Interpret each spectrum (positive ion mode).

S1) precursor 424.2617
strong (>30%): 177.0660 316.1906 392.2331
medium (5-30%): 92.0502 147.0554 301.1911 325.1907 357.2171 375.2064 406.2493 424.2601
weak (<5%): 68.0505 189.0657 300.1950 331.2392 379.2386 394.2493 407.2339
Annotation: Ion formula C25H34N3O3+; adduct and structure open. This scan alone may not settle the call. Retention 51.6 min.

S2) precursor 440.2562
strong (>30%): 175.0867 [C10H11N2O+] 177.0661 [C9H9N2O2+] 219.0766 440.2539 [C25H34N3O4+ (precursor)]
medium (5-30%): 187.0511 [C10H7N2O2+] 201.0661 [C11H9N2O2+] 218.0928 [C11H12N3O2+] 422.2484
weak (<5%): 161.0716 176.0716 [C10H10NO2+] 222.1860 [C14H24NO+] 248.1661 408.2295 [C24H30N3O3+ loss of CH4O]
Annotation: Best ion formula, uncertain: C25H34N3O4+. Retention 51.6 min.

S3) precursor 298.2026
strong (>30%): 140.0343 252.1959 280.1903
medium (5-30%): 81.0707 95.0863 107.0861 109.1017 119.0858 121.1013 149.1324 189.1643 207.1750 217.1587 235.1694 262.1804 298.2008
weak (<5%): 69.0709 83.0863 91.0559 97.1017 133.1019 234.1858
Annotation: Ion formula C16H28NO4+; adduct and structure open. Retention 51.6 min.

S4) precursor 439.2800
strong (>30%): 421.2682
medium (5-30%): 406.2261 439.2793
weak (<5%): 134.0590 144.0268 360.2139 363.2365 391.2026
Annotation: Formula candidates: C27H39N2OS+ (score 0.25, explains 44%). Retention 51.6 min.

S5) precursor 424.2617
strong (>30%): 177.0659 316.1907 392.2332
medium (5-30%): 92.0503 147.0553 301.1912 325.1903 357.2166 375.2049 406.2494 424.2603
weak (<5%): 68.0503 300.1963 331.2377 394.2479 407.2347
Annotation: Ion formula C25H34N3O3+; adduct and structure open. This scan alone may not settle the call. Retention 51.6 min.

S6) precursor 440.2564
strong (>30%): 175.0868 [C10H11N2O+] 177.0660 [C9H9N2O2+] 219.0766
medium (5-30%): 187.0500 201.0660 [C11H9N2O2+] 218.0925 422.2455 [C25H32N3O3+ loss of H2O] 440.2535 [C25H34N3O4+ (precursor)]
weak (<5%): 161.0716 176.0706 222.1860 [C14H24NO+] 408.2289
Annotation: Best ion formula, uncertain: C25H34N3O4+. Retention 51.6 min.

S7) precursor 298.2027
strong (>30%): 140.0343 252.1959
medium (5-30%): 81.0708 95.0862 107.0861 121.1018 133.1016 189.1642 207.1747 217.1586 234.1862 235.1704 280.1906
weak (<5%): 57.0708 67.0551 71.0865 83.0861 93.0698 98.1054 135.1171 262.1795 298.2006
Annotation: Ion formula C16H28NO4+; adduct and structure open. Retention 51.6 min.

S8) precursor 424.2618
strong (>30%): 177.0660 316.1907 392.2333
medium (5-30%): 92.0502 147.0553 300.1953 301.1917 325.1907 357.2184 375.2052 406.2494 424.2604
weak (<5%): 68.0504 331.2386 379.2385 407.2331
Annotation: Ion formula C25H34N3O3+; adduct and structure open. This scan alone may not settle the call. Retention 51.6 min.

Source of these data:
Organism: Streptomyces coelicolor
Instrument: Diones UltiMate 3000
Preparation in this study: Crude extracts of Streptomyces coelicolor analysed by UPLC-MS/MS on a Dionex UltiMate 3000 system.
Title: Streptomyces data August 2019
